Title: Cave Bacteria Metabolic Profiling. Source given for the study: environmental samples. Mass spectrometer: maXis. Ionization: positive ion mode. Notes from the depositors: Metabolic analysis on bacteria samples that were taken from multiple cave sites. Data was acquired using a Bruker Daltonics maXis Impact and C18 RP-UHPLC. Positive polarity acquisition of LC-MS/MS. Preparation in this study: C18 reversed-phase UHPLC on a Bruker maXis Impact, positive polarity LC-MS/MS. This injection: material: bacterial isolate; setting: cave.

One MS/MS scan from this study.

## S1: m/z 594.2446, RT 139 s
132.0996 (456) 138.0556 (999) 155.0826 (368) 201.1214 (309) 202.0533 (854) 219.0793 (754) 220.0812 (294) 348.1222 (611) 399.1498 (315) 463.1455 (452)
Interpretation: Ion formula probably C23H40N5O11S+. A better scan would help confirm this. Confidence 0.65.
Assigned peaks: 463.1455 C17H27N4O9S+ | 202.0533 C8H12NO3S+ | 155.0826 C7H11N2O2+ | 138.0556 C7H8NO2+
